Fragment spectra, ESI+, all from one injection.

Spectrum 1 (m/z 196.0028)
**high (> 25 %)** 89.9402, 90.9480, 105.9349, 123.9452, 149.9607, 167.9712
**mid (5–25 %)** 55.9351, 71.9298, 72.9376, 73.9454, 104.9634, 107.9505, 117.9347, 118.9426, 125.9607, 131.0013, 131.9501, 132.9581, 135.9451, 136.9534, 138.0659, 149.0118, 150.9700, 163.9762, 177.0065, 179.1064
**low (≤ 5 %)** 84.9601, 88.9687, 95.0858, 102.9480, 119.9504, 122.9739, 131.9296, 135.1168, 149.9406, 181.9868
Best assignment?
Likely inorganic or metal-containing ion. Confidence 0.80. It comes off at 454 s.

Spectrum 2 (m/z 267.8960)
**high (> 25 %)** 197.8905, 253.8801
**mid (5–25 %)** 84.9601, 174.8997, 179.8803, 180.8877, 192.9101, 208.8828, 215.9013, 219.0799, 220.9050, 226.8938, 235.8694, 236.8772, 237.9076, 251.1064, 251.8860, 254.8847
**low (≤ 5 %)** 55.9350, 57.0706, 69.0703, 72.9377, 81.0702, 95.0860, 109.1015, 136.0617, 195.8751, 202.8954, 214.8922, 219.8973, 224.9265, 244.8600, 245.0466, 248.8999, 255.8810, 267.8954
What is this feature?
Likely inorganic or metal-containing ion. Confidence 0.80. It comes off at 444 s.

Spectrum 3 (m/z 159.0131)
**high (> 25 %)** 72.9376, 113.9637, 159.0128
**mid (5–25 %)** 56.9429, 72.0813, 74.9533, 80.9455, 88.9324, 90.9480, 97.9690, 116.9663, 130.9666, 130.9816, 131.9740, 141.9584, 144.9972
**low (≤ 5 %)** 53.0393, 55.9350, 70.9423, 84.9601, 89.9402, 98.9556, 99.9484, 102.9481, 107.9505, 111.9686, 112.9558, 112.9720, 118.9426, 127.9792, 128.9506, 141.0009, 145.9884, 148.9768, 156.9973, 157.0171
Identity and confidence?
Likely inorganic or metal-containing ion. Confidence 0.80. It comes off at 452 s.

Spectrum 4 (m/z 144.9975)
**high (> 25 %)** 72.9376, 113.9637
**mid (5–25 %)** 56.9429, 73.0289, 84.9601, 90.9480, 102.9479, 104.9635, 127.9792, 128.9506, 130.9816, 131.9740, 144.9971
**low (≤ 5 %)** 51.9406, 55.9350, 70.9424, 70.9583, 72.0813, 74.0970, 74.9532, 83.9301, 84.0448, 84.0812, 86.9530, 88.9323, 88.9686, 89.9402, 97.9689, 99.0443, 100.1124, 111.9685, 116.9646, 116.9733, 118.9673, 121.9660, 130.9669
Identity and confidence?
Likely inorganic or metal-containing ion. Confidence 0.80. It comes off at 453 s.

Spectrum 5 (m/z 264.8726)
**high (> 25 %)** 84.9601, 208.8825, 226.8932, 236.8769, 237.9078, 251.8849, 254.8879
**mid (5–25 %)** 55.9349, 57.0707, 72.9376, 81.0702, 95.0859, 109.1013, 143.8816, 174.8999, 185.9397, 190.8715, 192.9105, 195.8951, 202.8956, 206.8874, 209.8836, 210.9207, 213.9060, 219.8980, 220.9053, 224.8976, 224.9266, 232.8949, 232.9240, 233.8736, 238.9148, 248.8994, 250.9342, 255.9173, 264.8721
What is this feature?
Likely inorganic or metal-containing ion. Confidence 0.80. It comes off at 453 s.

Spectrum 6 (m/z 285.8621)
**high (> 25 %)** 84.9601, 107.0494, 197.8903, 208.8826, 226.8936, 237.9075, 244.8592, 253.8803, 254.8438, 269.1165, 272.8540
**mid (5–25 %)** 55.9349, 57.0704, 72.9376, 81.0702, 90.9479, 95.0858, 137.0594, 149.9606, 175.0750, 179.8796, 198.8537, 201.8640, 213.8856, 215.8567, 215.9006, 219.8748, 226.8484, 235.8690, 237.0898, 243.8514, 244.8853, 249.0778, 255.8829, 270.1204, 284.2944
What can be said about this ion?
Likely inorganic or metal-containing ion. Confidence 0.65. It comes off at 446 s.

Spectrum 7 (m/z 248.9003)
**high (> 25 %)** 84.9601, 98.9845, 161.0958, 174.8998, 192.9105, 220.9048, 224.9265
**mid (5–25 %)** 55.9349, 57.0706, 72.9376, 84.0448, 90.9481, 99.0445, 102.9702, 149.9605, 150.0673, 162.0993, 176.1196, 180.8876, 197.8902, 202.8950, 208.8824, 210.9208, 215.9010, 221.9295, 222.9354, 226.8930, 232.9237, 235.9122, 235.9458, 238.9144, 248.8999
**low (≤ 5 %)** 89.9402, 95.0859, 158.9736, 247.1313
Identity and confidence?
Likely inorganic or metal-containing ion. Confidence 0.80. It comes off at 454 s.

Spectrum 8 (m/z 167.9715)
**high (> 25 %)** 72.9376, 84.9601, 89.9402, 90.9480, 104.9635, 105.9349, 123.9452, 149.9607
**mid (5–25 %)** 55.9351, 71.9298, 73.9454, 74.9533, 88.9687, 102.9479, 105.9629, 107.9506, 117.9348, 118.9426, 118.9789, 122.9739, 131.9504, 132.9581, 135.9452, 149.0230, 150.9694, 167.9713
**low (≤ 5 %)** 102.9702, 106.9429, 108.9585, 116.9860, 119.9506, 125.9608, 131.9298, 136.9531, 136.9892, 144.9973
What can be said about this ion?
Likely inorganic or metal-containing ion. Confidence 0.80. It comes off at 454 s.

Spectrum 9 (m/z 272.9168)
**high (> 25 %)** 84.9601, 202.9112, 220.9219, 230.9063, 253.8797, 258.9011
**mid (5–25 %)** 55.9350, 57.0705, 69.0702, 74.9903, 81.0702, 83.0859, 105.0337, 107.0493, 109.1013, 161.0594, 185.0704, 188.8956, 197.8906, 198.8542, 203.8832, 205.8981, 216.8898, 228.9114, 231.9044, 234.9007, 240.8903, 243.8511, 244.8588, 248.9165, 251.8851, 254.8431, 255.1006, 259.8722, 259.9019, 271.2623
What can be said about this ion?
Likely inorganic or metal-containing ion. Confidence 0.80. It comes off at 446 s.

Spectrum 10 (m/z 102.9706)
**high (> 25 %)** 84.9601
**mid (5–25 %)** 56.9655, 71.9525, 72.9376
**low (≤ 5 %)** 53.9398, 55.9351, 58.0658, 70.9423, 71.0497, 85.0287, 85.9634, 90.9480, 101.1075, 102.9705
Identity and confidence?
Likely inorganic or metal-containing ion. Confidence 0.80. It comes off at 455 s.

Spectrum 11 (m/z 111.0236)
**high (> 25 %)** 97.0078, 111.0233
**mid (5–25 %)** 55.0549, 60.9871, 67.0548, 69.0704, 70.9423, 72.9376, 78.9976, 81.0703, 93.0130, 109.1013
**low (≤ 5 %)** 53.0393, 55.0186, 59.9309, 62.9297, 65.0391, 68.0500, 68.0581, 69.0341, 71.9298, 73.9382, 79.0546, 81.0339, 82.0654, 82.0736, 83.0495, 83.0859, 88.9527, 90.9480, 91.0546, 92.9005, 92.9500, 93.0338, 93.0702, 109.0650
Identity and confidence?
Precursor loses H2O to 93.0130, CH4O to 78.9976. Formula: undetermined. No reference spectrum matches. It comes off at 451 s.

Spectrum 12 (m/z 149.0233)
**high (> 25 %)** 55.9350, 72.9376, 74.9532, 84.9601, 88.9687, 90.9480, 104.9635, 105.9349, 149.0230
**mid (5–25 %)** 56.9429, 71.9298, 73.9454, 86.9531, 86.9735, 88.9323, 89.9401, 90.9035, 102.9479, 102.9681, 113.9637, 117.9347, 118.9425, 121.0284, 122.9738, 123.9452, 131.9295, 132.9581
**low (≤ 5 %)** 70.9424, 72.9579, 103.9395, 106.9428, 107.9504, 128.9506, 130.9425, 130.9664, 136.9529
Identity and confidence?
Ion formula C8H5O3+; adduct and structure open. May be an in-source fragment. Much of the strong signal is not assigned to this ion. It comes off at 455 s.

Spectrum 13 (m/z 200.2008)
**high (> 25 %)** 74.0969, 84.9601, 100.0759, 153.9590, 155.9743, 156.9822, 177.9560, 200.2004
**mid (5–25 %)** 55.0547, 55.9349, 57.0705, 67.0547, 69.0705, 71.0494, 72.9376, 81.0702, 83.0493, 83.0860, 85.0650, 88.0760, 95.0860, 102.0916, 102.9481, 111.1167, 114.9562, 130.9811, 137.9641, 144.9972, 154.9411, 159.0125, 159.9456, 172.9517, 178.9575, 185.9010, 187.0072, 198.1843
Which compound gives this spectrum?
Ion formula C12H26NO+; adduct and structure open. It comes off at 456 s.

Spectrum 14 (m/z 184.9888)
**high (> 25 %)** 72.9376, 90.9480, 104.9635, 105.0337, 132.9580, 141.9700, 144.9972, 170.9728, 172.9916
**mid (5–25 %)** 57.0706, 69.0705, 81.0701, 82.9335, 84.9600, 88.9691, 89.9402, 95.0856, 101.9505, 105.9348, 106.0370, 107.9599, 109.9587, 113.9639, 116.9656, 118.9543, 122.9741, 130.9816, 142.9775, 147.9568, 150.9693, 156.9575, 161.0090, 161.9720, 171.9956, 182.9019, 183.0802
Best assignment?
Likely inorganic or metal-containing ion. Confidence 0.80. It comes off at 449 s.

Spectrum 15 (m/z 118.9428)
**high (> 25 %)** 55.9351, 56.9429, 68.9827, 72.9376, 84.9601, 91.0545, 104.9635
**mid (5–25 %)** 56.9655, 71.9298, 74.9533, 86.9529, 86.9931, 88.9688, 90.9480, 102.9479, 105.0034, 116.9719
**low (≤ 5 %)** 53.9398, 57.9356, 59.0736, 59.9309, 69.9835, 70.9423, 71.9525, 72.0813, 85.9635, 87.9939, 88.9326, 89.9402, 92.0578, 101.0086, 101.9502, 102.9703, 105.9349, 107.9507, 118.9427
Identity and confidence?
Likely inorganic or metal-containing ion. Confidence 0.80. It comes off at 456 s.

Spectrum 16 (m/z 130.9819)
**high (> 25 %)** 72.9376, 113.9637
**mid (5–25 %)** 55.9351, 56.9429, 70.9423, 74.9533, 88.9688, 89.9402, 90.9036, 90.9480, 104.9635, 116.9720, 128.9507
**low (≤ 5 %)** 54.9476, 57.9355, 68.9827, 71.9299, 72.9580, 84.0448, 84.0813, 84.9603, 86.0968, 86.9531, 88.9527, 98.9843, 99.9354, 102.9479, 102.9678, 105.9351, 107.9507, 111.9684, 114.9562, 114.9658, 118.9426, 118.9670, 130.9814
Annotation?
Likely inorganic or metal-containing ion. Confidence 0.80. It comes off at 451 s.

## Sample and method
Sample origin: Nelumbo nucifera
Instrument: Q Exactive
Study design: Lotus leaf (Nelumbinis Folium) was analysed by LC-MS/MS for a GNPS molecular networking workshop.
Material: leaf
Method: Q Exactive
Study: Workshop molecular network
Tags: Lotus leaf (Nelumbinis Folium), GNPS
